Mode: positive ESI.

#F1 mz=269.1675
105.0695 100 C8H9+
106.0731 10
122.0964 16 C8H12N+
178.0861 11
196.0974 4
238.1076 4
269.1652 5 C17H21N2O+ (precursor)
Annotation: [M+H]+ of C17H20N2O; best candidate, uncertain: 1,3-Diphenethylurea, O=C(NCCc1ccccc1)NCCc1ccccc1. Class: Benzene and substituted derivatives. Estimated probability 0.59. RT = 19.2 min.
Chance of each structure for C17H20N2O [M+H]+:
- 1,3-Diphenethylurea, O=C(NCCc1ccccc1)NCCc1ccccc1, p=59%
- none of these, p=41%

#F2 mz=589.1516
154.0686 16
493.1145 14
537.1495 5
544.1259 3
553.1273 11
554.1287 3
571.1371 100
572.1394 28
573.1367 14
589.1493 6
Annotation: Neutral losses: H2O to 571.1371, 2 H2O to 553.1273. No formula scored well. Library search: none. RT = 18.4 min

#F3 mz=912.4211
172.0606 5 C7H10NO4+
311.1357 3
328.1611 14
505.2416 4
683.3524 13
684.3558 5
701.3630 3
814.4478 100 C39H60N9O10+ loss of H2O4S
815.4496 44
816.4514 8
832.4564 6 C39H62N9O11+ loss of SO3
833.4572 3
Annotation: Likely formula C39H61N9O14S ([M+H]+, ion C39H62N9O14S+). Estimated probability 0.87. RT = 17.8 min

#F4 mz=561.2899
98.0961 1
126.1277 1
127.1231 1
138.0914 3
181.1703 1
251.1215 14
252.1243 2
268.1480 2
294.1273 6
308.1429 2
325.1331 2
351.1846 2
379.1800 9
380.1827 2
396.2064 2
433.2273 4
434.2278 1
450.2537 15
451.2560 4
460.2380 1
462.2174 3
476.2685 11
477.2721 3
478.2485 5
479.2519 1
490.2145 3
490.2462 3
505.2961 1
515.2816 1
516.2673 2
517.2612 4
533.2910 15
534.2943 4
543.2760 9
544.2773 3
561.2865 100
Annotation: Neutral losses: H2O to 543.2760, CO to 533.2910. Small ions: 138.0914 C8H12NO+, 127.1231 C7H15N2+, 126.1277 C8H16N+, 98.0961 C6H12N+. Candidate ion formulas, none certain: C27H41N6O5S+, score 0.13. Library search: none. RT = 22.6 min

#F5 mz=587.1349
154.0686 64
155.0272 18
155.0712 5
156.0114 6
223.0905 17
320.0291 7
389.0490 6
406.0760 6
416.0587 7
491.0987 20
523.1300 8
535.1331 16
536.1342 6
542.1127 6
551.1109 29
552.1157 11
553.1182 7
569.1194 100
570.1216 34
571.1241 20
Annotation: Neutral losses: H2O to 569.1194, 2 H2O to 551.1109. No formula scored well. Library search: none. RT = 20.0 min

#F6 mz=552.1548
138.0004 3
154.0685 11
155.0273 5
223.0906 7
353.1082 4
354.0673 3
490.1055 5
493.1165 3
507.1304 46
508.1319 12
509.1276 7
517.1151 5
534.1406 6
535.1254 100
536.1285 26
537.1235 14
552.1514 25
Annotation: Neutral losses: NH3 to 535.1254, CH3NO to 507.1304. Candidate ion formulas, none certain: C28H25F2N3O5P+, score 0.21. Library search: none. RT = 18.6 min

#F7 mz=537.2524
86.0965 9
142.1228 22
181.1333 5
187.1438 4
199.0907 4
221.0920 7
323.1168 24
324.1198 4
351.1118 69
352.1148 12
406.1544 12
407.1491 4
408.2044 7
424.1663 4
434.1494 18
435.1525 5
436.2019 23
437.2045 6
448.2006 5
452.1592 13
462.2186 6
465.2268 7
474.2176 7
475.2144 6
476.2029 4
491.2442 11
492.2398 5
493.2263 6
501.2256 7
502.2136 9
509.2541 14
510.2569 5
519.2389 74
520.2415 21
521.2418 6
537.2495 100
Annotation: Neutral losses: H2O to 519.2389, CO to 509.2541, CH2O2 to 491.2442. Small ions: 142.1228 C8H16NO+, 86.0965 C5H12N+. No formula scored well. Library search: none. RT = 19.1 min

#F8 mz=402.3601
283.2632 100 C18H35O2+
284.2659 17
325.2680 5
402.3565 16 C23H48NO4+ (precursor)
Annotation: Tentative composition C23H48NO4+. Estimated probability 0.90. RT = 20.4 min

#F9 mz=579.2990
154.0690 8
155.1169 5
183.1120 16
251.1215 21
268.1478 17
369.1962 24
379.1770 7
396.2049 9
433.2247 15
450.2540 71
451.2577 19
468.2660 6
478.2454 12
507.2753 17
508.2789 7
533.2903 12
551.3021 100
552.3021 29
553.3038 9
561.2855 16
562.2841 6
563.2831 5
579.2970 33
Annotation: Neutral losses: H2O to 561.2855, CH2O2 to 533.2903, C5H7NO3 to 450.2540. Candidate ion formulas, none certain: C26H47N2O10S+, score 0.12. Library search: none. RT = 20.3 min

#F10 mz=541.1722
120.0806 9 C8H10N+
140.0527 7 C7H10NS+
172.0755 1 C11H10NO+
194.0745 2 C9H12N3S+
195.0586 1
206.0635 2 C11H12NOS+
212.0857 3 C9H14N3OS+
233.0744 6 C12H13N2OS+
255.0552 2
279.0913 2
281.1071 4
287.1220 2
309.1022 3
374.1279 1
376.0892 1
394.1003 2
404.0863 2
422.0955 8 C17H20N5O4S2+
423.1004 1
427.1252 2 C21H23N4O2S2+
438.1586 3 C22H24N5O3S+
454.1364 4 C22H24N5O2S2+ loss of C3H5NO2
470.0953 4 C21H20N5O4S2+ loss of C4H9N
471.1002 1
481.1111 3 C22H21N6O3S2+ loss of C3H8O
484.1476 1 C23H26N5O3S2+ loss of C2H3NO
496.1481 4 C24H26N5O3S2+ loss of CH3NO
507.1818 4 C25H27N6O4S+ loss of H2S
508.1841 1
511.1576 2 C24H27N6O3S2+ loss of CH2O
513.1733 4 C24H29N6O3S2+ loss of CO
514.1658 2
523.1585 33 C25H27N6O3S2+ loss of H2O
524.1609 9
525.1575 3
541.1692 100 C25H29N6O4S2+ (precursor)
Annotation: Likely formula C25H28N6O4S2 ([M+H]+, ion C25H29N6O4S2+). Estimated probability 0.80. RT = 19.5 min

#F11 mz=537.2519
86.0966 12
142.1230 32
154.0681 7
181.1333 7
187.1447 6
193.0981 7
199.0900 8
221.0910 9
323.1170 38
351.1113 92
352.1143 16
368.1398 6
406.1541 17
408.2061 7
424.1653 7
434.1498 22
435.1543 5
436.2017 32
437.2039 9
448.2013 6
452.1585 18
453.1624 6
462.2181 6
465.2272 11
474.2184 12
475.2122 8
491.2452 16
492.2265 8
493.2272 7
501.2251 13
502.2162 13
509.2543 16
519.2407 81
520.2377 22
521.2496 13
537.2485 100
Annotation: Neutral losses: CO to 509.2543, 2 H2O to 501.2251. Small ions: 142.1230 C8H16NO+, 86.0966 C5H12N+. No formula scored well. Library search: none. RT = 18.7 min

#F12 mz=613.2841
142.1226 3
167.0819 3
188.1438 6 C13H18N+
235.1443 10 C13H19N2O2+
252.1703 8 C13H22N3O2+
297.1013 3
353.2188 4 C17H29N4O4+
365.1655 5 C17H25N4O3S+
382.1911 10
399.1482 12 C20H23N4O3S+
411.2397 4
422.1866 6
467.2124 10 C25H31N4O3S+
484.2381 100 C25H34N5O3S+
485.2407 26
486.2384 5
512.2327 7 C26H34N5O4S+
524.2343 10 C27H34N5O4S+ loss of C3H7NO2
541.2601 38 C27H37N6O4S+ loss of C3H4O2
542.2616 11
567.2754 11 C29H39N6O4S+ loss of CH2O2
568.2768 5
585.2861 44 C29H41N6O5S+ loss of CO
586.2893 13
587.2884 3
595.2705 22 C30H39N6O5S+ loss of H2O
596.2729 7
613.2808 22 C30H41N6O6S+ (precursor)
Annotation: Likely formula C30H40N6O6S ([M+H]+, ion C30H41N6O6S+). Estimated probability 0.87. RT = 20.8 min

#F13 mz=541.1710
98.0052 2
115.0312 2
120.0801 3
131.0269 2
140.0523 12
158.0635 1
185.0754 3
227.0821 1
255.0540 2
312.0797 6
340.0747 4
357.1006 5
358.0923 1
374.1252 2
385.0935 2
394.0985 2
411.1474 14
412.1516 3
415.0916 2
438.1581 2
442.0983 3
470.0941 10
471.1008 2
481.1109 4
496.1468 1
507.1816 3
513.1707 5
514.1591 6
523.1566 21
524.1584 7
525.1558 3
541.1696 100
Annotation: Neutral losses: H2O to 523.1566, CO to 513.1707. Small ions: 120.0801 C8H10N+. Candidate ion formulas, none certain: C24H33N2O8S2+, score 0.12. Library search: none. RT = 21.0 min

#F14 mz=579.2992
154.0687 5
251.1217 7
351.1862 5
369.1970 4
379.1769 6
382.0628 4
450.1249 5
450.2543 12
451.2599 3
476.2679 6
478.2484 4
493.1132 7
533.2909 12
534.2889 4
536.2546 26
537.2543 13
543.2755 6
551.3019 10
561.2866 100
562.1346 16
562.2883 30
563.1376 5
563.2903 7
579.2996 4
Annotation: Neutral losses: CH2O2 to 533.2909, C5H7NO3 to 450.2543. No formula scored well. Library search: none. RT = 18.8 min

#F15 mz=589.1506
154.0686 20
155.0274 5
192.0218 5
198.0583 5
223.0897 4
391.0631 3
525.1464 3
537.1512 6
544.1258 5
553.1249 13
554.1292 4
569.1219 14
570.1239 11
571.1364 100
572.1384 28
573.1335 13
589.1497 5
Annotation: Neutral losses: H2O to 571.1364, 2 H2O to 553.1249. No formula scored well. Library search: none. RT = 19.0 min

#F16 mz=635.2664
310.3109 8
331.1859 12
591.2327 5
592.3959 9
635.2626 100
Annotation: Tentative composition C30H40N6NaO6S+. This ion alone may not settle the call. RT = 20.7 min

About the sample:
Source given for the study: freshwater phytoplankton environmental sample
MS platform: impact
Preparation in this study: Freeze-dried plankton biomass (~20 mg) ground and extracted 3x with 75% MeOH, evaporated, dissolved in DMSO (4 mg/mL). UHPLC C18 Kinetex column, water/acetonitrile with 0.1% formic acid, Bruker Impact HD ESI-QTOF MS/MS.
Run details: extract: 75% methanol in water; material: plankton net biomass from pond surface water; setting: eutrophic fishpond; method: C18 reversed-phase, ESI positive, Bruker Impact HD QTOF
Study: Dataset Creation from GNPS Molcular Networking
